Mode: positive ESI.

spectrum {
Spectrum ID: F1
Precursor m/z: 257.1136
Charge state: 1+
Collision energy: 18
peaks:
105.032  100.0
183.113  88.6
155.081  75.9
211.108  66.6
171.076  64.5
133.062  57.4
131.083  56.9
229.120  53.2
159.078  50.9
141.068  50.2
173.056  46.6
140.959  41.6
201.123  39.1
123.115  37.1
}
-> Precursor loses CH2O2 to 211.108, C2H2O3 to 183.113. Formula: undetermined. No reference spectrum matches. tR 5.1 min.

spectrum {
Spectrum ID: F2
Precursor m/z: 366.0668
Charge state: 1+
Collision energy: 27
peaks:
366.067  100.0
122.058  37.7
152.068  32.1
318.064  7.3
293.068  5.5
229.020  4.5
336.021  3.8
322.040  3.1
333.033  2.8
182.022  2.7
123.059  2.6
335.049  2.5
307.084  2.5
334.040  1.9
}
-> Precursor loses CH4S to 318.064. Formula: undetermined. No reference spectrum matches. tR 5.4 min.

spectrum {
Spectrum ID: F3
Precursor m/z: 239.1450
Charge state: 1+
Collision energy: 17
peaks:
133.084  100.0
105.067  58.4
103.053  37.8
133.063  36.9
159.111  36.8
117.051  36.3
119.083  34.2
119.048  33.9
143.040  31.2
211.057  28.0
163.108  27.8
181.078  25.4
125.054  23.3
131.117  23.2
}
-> Formula: undetermined. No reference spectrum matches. tR 4.5 min.

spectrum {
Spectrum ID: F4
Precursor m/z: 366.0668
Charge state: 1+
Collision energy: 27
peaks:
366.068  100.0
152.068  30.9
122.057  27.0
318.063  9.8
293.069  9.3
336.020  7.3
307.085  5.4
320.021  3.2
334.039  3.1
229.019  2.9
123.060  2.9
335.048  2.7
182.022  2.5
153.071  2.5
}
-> Composition C16H14F2N3O3S+; not identified further. tR 5.2 min.

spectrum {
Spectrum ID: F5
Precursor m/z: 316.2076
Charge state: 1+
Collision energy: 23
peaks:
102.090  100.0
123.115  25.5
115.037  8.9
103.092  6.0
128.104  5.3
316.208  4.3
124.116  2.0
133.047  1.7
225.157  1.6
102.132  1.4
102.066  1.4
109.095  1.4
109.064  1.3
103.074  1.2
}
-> Ion C16H30NO5+, likely [M+H]+ of C16H29NO5; structure open. A better scan would help confirm this. tR 5.2 min.
Annotated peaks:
  316.208 = C16H30NO5+ precursor
  102.090 = C5H12NO+
Structure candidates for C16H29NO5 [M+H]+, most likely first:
  COC(=O)CCC(=O)OCCN1C(C)(C)CC(O)CC1(C)C 0.43
  C=C(CC(=O)OC)OOCCN1C(C)(C)CC(O)CC1(C)C 0.05
  COC(=O)CCC(=O)OCCN1C(C)(C)CCC(O)C1(C)C 0.04
  not listed 0.48

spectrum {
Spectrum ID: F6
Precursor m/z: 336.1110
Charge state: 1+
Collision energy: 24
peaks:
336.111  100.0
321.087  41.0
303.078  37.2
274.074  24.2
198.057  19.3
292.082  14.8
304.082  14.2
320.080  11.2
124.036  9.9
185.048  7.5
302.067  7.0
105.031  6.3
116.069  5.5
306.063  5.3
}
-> Fragments with one fitting formula: 116.069 C5H10NO2+. Formula: undetermined. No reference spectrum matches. tR 5.1 min.

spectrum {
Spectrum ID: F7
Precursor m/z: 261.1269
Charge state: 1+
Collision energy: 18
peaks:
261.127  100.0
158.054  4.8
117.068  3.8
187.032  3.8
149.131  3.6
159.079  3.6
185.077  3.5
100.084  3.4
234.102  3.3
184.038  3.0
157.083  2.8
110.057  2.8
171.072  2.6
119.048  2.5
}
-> Fragments with one fitting formula: 149.131 C11H17+, 117.068 C9H9+. Formula: undetermined. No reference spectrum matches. tR 4.6 min.

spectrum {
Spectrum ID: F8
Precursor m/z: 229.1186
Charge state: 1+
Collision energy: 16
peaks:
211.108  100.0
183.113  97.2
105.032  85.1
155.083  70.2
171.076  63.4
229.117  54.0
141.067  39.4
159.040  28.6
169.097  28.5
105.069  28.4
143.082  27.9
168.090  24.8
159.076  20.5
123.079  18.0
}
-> Best ion formula, uncertain: C13H18NaO2+. tR 5.1 min.
Annotated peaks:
  229.117 = C13H18NaO2+ precursor
  211.108 = C13H16NaO+
  171.076 = C10H12NaO+
  159.076 = C9H12NaO+
  159.040 = C8H8NaO2+
  123.079 = C8H11O+
  105.069 = C8H9+
  105.032 = C7H5O+

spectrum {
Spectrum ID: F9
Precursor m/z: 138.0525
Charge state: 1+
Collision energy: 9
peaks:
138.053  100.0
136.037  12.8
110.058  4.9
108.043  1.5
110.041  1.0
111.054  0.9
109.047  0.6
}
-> Precursor loses CO to 110.058, CH2O to 108.043. Formula: undetermined. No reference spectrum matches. tR 5.0 min.

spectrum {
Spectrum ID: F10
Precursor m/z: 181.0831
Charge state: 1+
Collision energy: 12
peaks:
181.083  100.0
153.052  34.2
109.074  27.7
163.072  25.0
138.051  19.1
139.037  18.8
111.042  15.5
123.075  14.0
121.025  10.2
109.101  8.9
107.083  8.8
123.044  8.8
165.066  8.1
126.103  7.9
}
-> Precursor loses H2O to 163.072, C2H4 to 153.052, C3H6 to 139.037, C2H2O3 to 107.083. Fragments with one fitting formula: 109.101 C8H13+, 109.074 C6H9N2+. Formula: undetermined. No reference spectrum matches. tR 4.5 min.

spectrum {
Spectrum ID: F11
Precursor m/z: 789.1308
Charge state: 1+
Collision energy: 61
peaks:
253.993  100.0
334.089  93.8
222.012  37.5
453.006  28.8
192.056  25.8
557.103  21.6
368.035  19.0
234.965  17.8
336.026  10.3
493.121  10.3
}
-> Likely Pantoprazole, COc1ccnc(CS(=O)c2nc3cc(OC(F)F)ccc3[nH]2)c1OC (C16H15F2N3O4S, [2M+Na]+). Class: Benzimidazoles. This ion alone may not settle the call. tR 5.3 min.

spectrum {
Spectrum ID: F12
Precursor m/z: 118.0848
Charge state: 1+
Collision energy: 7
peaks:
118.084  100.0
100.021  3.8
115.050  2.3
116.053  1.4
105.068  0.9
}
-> Composition C5H12NO2+; not identified further. A better scan would help confirm this. tR 5.0 min.

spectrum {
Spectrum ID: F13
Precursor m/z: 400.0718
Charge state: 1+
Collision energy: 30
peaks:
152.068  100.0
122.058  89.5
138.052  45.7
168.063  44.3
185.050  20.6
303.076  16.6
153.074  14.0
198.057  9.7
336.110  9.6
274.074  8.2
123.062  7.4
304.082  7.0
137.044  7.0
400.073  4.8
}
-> [M+H]+ of C16H15F2N3O5S; best candidate, uncertain: COc1ccnc(CS(=O)(=O)c2nc3ccc(OC(F)F)cc3[nH]2)c1OC. Class: Benzimidazoles. tR 5.1 min.
Structure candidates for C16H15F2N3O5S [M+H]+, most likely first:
  COc1ccnc(CS(=O)(=O)c2nc3ccc(OC(F)F)cc3[nH]2)c1OC 0.60
  not listed 0.40

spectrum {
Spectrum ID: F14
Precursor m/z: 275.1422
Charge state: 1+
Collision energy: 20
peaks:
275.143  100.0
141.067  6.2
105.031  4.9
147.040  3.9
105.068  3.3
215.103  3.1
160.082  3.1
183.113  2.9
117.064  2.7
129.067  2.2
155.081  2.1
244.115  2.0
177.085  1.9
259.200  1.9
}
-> Fragments with one fitting formula: 117.064 C4H9N2O2+, 105.068 C8H9+. Formula: undetermined. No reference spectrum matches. tR 4.9 min.

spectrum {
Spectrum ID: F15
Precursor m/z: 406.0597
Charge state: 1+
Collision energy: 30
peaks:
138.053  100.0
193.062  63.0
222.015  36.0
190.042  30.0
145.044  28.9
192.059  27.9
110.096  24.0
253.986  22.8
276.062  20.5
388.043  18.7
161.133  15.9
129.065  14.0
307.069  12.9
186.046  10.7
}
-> Likely Pantoprazole, COc1ccnc(CS(=O)c2nc3cc(OC(F)F)ccc3[nH]2)c1OC (C16H15F2N3O4S, [M+Na]+). Class: Benzimidazoles. This ion alone may not settle the call. tR 5.2 min.
Annotated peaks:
  307.069 = C15H13F2N2OS+
  138.053 = C7H8NO2+
  129.065 = C5H9N2O2+
  110.096 = C7H12N+

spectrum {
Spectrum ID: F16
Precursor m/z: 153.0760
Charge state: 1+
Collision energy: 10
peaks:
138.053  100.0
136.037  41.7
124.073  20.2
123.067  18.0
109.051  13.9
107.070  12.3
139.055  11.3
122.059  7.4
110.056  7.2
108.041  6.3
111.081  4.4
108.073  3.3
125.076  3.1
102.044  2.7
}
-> Candidate ion formulas, none certain: C6H9N4O+, score 0.53. If right, neutral C6H8N4O, [M+H]+. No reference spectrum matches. tR 5.2 min.

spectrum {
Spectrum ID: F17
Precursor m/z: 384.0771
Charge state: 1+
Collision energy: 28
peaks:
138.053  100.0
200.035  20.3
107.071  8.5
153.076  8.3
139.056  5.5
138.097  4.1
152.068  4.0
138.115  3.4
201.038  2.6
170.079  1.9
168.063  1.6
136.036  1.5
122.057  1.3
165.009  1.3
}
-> Best ion formula, uncertain: C14H18N5O4S2+. The call may need more than this one scan. tR 5.3 min.
Annotated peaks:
  153.076 = C6H9N4O+
  138.053 = C5H6N4O+•

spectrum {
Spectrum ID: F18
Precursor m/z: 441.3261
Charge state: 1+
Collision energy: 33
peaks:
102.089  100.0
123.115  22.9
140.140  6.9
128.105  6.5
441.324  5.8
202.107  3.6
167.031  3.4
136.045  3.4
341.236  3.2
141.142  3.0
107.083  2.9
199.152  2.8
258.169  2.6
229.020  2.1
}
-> Best ion formula, uncertain: C24H45N2O5+. A better scan would help confirm this. tR 5.3 min.

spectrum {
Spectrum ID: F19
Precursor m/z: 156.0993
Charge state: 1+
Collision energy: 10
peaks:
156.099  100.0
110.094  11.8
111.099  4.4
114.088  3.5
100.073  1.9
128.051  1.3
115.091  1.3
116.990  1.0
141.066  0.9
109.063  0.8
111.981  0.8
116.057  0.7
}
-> Precursor loses C2H2O to 114.088, CH2O2 to 110.094. Formula: undetermined. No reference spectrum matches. tR 4.6 min.

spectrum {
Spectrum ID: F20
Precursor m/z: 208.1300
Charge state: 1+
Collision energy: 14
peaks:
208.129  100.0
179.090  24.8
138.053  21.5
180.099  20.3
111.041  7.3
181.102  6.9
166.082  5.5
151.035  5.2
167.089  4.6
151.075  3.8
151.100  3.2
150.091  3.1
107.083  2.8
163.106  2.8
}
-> Precursor loses C2H4 to 180.099, C3H6 to 166.082. Formula: undetermined. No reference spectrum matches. tR 5.0 min.

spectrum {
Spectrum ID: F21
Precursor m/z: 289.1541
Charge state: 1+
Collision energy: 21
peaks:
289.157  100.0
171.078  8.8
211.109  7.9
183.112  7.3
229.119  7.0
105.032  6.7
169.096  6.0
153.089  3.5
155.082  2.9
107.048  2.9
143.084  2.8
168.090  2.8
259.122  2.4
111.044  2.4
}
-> Precursor loses C6H6 to 211.109. Fragments with one fitting formula: 143.084 C11H11+, 111.044 C6H7O2+. Formula: undetermined. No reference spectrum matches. tR 5.1 min.

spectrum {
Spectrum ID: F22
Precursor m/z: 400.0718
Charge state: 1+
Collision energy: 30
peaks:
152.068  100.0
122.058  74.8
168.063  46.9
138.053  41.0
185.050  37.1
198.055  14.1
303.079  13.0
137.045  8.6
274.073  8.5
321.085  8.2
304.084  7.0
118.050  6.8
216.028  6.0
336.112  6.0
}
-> Composition C16H16F2N3O5S+; not identified further. tR 5.2 min.

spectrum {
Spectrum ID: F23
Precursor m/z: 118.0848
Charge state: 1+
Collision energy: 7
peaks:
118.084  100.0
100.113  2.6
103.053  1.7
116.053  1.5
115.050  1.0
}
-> Best ion formula, uncertain: C5H12NO2+. A better scan would help confirm this. tR 4.8 min.

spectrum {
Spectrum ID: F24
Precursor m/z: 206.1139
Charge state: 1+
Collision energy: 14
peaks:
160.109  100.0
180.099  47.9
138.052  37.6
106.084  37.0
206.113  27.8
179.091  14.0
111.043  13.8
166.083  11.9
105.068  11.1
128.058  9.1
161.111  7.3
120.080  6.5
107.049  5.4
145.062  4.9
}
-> Precursor loses CH2O2 to 160.109, C5H8 to 138.052. Formula: undetermined. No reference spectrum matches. tR 4.7 min.

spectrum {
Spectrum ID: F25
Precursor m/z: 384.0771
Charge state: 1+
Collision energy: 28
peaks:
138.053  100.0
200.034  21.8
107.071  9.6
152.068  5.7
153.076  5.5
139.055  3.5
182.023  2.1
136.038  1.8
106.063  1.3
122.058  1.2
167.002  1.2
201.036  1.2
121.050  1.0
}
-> Best ion formula, uncertain: C14H18N5O4S2+. The call may need more than this one scan. tR 5.0 min.
Annotated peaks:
  153.076 = C6H9N4O+
  138.053 = C5H6N4O+•

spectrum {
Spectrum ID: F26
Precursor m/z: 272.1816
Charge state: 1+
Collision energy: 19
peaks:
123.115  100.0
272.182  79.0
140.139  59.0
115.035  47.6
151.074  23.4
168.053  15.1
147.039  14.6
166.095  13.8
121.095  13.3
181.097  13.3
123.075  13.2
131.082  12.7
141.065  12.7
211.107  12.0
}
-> Formula: undetermined. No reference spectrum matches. tR 4.8 min.

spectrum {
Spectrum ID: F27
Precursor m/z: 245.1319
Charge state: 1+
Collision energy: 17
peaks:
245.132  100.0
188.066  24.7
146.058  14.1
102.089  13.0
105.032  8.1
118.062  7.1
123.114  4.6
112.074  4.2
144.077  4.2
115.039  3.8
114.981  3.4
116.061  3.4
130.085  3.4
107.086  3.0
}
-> Fragments with one fitting formula: 130.085 C6H12NO2+. Formula: undetermined. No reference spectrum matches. tR 4.6 min.

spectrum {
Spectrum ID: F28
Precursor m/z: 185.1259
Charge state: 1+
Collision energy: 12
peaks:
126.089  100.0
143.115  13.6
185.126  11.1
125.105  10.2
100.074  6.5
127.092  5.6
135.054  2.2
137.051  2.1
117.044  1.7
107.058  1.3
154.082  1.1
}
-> Composition C9H17N2O2+; not identified further. A better scan would help confirm this. Some main peaks are unassigned, so the spectrum may be mixed. tR 5.1 min.

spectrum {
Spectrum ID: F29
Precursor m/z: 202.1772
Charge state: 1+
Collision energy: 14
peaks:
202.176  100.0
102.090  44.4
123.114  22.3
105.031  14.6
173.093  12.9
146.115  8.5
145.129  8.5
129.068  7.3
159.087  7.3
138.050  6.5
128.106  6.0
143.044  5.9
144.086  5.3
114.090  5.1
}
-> Precursor loses C4H8 to 146.115. Formula: undetermined. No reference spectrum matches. tR 4.8 min.

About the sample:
Species: Homo sapiens
Acquired on: Agilent 6550 QTOF
Run details: method: RPLC positive mode; material: follicular fluid; clinical group: unexplained infertility; fertility status: UI; sample source: Follicular fluid
Dataset: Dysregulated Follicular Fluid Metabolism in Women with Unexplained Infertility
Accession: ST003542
